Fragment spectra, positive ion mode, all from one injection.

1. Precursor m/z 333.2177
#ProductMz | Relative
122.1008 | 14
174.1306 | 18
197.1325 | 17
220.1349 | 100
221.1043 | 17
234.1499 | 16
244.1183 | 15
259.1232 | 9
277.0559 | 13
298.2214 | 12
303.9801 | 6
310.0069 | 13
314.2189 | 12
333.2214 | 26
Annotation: Ion C19H29N2O3+, likely [M+H]+ of C19H28N2O3; structure open. This scan alone may not settle the call. RT 4.9 min.
Annotated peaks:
- 197.1325 C15H17+ loss of C4H12N2O3
- 220.1349 C13H18NO2+ loss of C6H11NO
- 234.1499 C14H20NO2+ loss of C5H9NO

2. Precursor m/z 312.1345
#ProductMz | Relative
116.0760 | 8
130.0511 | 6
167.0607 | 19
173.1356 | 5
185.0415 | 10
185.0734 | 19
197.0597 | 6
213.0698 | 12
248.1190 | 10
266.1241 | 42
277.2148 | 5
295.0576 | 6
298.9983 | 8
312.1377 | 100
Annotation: Ion formula probably C17H18N3O3+. This scan alone may not settle the call. RT 5.0 min.

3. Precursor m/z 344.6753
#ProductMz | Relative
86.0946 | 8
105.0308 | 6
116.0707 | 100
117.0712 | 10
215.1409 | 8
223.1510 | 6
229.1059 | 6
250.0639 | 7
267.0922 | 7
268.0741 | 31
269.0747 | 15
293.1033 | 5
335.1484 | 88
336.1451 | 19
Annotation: Low-mass fragments fit 116.0707 C5H10NO2+, 86.0946 C5H12N+. RT 5.0 min.

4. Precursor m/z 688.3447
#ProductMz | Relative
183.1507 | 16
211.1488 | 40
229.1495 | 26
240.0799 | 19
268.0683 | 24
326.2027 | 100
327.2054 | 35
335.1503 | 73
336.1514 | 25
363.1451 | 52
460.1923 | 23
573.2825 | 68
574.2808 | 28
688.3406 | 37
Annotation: Ion formula probably C36H46N7O7+. RT 4.7 min.
Annotated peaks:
- 183.1507 C10H19N2O+
- 326.2027 C11H28N5O6+
- 688.3406 precursor

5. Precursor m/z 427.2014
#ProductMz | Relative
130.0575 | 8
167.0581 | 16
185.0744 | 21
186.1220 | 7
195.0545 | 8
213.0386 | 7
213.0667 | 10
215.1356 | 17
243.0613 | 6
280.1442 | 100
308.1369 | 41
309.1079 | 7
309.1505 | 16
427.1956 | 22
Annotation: Ion formula probably C22H27N4O5+. This scan alone may not settle the call. RT 4.7 min.
Annotated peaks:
- 186.1220 C8H16N3O2+
- 195.0545 C12H7N2O+
- 213.0667 C12H9N2O2+
- 280.1442 C17H18N3O+ loss of C5H9NO4
- 308.1369 C18H18N3O2+ loss of C4H9NO3
- 309.1505 C20H21O3+ loss of C2H6N4O2
- 427.1956 precursor

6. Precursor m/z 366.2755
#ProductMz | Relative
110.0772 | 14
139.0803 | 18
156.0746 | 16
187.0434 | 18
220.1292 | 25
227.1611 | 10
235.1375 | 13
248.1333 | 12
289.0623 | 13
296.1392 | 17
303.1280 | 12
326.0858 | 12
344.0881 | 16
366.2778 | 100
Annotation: Composition C20H36N3O3+; not identified further. This scan alone may not settle the call. RT 5.0 min.

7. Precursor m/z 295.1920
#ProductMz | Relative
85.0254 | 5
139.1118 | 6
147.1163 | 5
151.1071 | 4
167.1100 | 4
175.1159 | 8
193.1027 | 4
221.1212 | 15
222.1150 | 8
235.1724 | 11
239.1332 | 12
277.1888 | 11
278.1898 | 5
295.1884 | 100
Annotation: Composition C17H27O4+; not identified further. This scan alone may not settle the call. RT 5.2 min.

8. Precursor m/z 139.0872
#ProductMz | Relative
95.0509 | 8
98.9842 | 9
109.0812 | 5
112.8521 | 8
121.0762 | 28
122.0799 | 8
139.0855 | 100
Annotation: Ion formula probably C7H11N2O+. RT 4.7 min.

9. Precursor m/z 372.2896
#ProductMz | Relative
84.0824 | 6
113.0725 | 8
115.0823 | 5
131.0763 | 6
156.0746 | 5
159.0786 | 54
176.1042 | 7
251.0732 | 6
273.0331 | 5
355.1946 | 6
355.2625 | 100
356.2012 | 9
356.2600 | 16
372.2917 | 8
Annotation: Neutral losses: NH3 to 355.2625. Tentative formulas, best first: C24H38NO2+ (score 0.76, explains 44%); C21H42NO2S+ (score 0.24, explains 48%). If right, neutral C24H37NO2, [M+H]+. Assuming C24H38NO2+: peaks explained: 356.2600 C23H34NO2+, 355.2625 C24H35O2+, 159.0786 C11H11O+, 84.0824 C5H10N+. RT 5.2 min.

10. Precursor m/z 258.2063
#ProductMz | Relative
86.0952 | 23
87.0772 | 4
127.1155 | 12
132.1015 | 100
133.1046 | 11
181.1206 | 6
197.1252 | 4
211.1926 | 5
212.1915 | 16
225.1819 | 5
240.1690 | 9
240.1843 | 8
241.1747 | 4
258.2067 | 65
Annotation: Ion C14H28NO3+, likely [M+H]+ of C14H27NO3; structure open. Class: Carboxylic acids and derivatives. This scan alone may not settle the call. RT 5.0 min.
Annotated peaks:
- 86.0952 C5H12N+ loss of C9H16O3
- 132.1015 C6H14NO2+ loss of C8H14O
- 181.1206 C11H17O2+ loss of C3H11NO
- 258.2067 precursor

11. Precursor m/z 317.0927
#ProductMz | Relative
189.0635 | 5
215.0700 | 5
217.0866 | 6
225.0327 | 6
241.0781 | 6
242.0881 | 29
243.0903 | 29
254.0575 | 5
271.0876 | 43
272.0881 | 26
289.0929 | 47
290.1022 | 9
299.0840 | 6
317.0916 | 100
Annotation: Composition C19H13N2O3+; not identified further. This scan alone may not settle the call. RT 5.0 min.

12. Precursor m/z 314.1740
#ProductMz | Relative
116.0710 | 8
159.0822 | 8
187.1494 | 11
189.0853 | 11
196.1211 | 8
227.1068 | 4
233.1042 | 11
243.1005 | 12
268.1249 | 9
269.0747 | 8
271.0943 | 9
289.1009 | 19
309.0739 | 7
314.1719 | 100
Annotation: Ion formula probably C17H25NNaO3+. This ion alone may not settle the call. RT 5.1 min.

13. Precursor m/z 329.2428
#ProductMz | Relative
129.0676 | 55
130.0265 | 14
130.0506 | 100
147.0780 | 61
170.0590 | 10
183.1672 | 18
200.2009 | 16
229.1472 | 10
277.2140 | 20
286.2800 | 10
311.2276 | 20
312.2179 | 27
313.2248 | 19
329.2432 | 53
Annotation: [M+H]+ of C17H32N2O4; probably 5-amino-2-(dodecanoylamino)-5-oxopentanoic acid, CCCCCCCCCCCC(=O)NC(CCC(N)=O)C(=O)O or a near isomer. Class: Carboxylic acids and derivatives. RT 5.0 min.
Annotated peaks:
- 129.0676 C5H9N2O2+
- 130.0506 C5H8NO3+ loss of C12H25NO
- 147.0780 C5H11N2O3+ loss of C12H22O
- 200.2009 C12H26NO+ loss of C5H7NO3
- 277.2140 C13H29N2O4+ loss of C4H4
- 312.2179 C17H30NO4+ loss of NH3
- 329.2432 precursor
Structure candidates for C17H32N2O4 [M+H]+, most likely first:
- 5-amino-2-(dodecanoylamino)-5-oxopentanoic acid, CCCCCCCCCCCC(=O)NC(CCC(N)=O)C(=O)O: 0.34
- none of these: 0.66

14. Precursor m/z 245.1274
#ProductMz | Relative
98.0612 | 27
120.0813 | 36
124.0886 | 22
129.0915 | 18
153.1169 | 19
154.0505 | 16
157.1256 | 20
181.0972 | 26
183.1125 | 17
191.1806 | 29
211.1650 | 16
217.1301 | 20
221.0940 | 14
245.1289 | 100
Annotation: Ion formula probably C14H17N2O2+. This scan alone may not settle the call. RT 5.0 min.

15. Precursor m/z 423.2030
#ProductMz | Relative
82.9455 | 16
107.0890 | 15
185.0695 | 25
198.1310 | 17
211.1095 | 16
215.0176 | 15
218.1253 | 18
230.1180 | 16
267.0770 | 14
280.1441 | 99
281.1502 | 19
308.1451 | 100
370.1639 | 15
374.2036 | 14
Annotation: Ion C23H27N4O4+, likely [M+H]+ of C23H26N4O4; structure open. Class: Carboxylic acids and derivatives. This scan alone may not settle the call. RT 5.1 min.
Annotated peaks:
- 185.0695 C11H9N2O+
- 230.1180 C14H16NO2+ loss of C9H11N3O2
- 280.1441 C17H18N3O+ loss of C6H9NO3
Structure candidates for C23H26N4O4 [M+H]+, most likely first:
- CCC(C)C(NC(=O)c1cc2c(cn1)[nH]c1ccccc12)C(=O)N1CCCC1C(=O)O: 0.15
- CC(C)CC(NC(=O)c1cc2c(cn1)[nH]c1ccccc12)C(=O)N1CCCC1C(=O)O: 0.12
- none of these: 0.73

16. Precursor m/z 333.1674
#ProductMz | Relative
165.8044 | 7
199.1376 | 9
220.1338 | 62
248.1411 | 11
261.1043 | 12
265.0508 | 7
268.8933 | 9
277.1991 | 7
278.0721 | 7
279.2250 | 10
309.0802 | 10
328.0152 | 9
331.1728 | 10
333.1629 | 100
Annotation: Ion formula probably C17H26NaO5+. This ion alone may not settle the call. RT 4.9 min.

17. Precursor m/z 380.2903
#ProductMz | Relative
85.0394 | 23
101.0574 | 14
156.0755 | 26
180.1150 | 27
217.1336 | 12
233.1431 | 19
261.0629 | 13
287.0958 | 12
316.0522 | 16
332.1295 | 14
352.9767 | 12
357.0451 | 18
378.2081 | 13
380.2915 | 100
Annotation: Ion formula probably C21H38N3O3+. This scan alone may not settle the call. RT 5.3 min.

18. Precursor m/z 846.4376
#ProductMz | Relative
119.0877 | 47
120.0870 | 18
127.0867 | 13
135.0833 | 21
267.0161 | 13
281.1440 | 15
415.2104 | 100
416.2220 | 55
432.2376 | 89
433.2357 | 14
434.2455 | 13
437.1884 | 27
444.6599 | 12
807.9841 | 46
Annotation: Ion formula probably C48H64NO12+. This ion alone may not settle the call. RT 5.2 min.
Annotated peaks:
- 415.2104 C24H31O6+
- 416.2220 C27H30NO3+
- 432.2376 C24H34NO6+
- 433.2357 C28H33O4+
- 434.2455 C31H32NO+
- 437.1884 C33H25O+

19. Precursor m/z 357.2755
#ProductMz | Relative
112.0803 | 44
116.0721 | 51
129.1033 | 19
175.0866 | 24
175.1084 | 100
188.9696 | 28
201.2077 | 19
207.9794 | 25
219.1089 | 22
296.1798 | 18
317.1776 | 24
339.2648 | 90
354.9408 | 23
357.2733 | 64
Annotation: Ion C19H37N2O4+, likely [M+H]+ of C19H36N2O4; structure open. Class: Carboxylic acids and derivatives. This scan alone may not settle the call. RT 5.1 min.
Annotated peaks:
- 116.0721 C5H10NO2+
- 129.1033 C6H13N2O+
- 175.0866 C10H11N2O+ loss of C9H26O3
- 175.1084 C7H15N2O3+ loss of C12H22O
- 339.2648 C19H35N2O3+ loss of H2O
- 357.2733 precursor
Structure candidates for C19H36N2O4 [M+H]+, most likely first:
- CCCCCCCCCCCC(=O)NC(CCCNC(C)=O)C(=O)O (in silico): 0.08
- CCCCCCCCCCCC(=O)NCCCC(NC(C)=O)C(=O)O (in silico): 0.08
- none of these: 0.84

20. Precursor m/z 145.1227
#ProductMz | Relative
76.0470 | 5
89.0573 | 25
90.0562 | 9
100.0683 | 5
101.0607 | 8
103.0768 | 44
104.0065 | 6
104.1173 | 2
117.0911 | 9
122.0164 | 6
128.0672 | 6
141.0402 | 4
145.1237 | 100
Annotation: Ion C8H17O2+, likely [M+H]+ of C8H16O2; structure open. RT 4.6 min.

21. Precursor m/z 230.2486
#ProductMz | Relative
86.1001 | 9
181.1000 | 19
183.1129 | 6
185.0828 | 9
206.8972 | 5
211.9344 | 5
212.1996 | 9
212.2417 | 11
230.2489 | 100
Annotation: Ion formula probably C14H32NO+. This scan alone may not settle the call. RT 4.7 min.

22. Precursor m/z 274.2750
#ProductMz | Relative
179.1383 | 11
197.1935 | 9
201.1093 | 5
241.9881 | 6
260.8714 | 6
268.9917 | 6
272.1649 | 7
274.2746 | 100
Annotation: Ion formula probably C16H36NO2+. This scan alone may not settle the call. RT 4.7 min.

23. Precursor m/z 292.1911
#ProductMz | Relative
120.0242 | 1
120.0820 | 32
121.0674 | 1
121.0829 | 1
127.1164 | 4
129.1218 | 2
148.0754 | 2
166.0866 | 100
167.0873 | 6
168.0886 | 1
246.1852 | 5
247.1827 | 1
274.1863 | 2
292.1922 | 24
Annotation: [M+H]+ of C17H25NO3; best candidate, uncertain: Phe-C8:0, CCCCCCCC(=O)NC(Cc1ccccc1)C(=O)O. Class: Carboxylic acids and derivatives. RT 5.1 min.
Annotated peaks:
- 120.0820 C8H10N+ loss of C9H16O3
- 166.0866 C9H12NO2+ loss of C8H14O
- 246.1852 C16H24NO+ loss of CH2O2
- 292.1922 precursor
Structure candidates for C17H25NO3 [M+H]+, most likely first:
- Phe-C8:0, CCCCCCCC(=O)NC(Cc1ccccc1)C(=O)O: 0.54
- none of these: 0.46

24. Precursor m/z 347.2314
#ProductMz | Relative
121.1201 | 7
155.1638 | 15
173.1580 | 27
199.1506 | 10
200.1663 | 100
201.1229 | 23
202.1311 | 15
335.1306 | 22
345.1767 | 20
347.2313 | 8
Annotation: Tentative formulas, best first: C20H31N2O3+ (score 0.13, explains 44%). RT 4.9 min.

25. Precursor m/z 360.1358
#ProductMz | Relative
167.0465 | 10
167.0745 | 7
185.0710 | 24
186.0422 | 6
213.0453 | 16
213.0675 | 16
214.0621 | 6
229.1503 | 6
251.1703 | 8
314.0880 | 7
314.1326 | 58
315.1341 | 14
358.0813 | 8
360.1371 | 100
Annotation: Composition C21H18N3O3+; not identified further. This scan alone may not settle the call. RT 5.3 min.

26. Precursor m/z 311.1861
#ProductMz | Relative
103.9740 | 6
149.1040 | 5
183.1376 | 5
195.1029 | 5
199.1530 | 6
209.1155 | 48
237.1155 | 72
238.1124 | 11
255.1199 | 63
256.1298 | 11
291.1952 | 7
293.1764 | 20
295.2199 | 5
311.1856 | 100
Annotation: Ion C17H27O5+, likely [M+H]+ of C17H26O5; structure open. This scan alone may not settle the call. RT 4.9 min.
Annotated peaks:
- 183.1376 C11H19O2+ loss of C6H8O3
- 195.1029 C11H15O3+ loss of C6H12O2
- 209.1155 C12H17O3+ loss of C5H10O2
- 255.1199 C13H19O5+ loss of C4H8
- 293.1764 C17H25O4+ loss of H2O
- 311.1856 precursor

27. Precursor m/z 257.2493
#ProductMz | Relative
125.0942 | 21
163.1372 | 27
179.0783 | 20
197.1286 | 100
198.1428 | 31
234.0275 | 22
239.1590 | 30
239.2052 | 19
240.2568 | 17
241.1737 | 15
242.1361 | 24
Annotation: Ion formula probably C16H33O2+. This scan alone may not settle the call. Much of the strong signal is not assigned to this ion. RT 4.9 min.

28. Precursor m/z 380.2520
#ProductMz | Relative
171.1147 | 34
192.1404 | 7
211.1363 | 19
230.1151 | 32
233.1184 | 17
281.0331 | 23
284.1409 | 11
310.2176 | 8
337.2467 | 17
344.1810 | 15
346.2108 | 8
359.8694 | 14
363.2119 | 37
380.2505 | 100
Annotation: Ion C18H35N3NaO4+, likely [M+Na]+ of C18H35N3O4; structure open. Class: Carboxylic acids and derivatives. This ion alone may not settle the call. RT 4.9 min.
Annotated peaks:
- 230.1151 C9H16N3O4+ loss of C9H19Na
- 337.2467 C17H34N2NaO3+ loss of HNCO
- 380.2505 precursor

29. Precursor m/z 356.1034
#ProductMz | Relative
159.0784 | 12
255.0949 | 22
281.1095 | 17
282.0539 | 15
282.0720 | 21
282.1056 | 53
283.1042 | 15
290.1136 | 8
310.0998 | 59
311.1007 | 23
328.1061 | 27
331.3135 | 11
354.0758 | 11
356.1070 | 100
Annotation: Composition C21H14N3O3+; not identified further. This scan alone may not settle the call. RT 5.2 min.

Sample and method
Species: Staphylococcus epidermidis
Acquired on: maXis
Sample: material: bacterial culture supernatant extract; extract: methanol; setting: healthy human skin isolate; medium: Tryptic Soy Broth
Project: Staphylococcus healthy skin isolates
Repository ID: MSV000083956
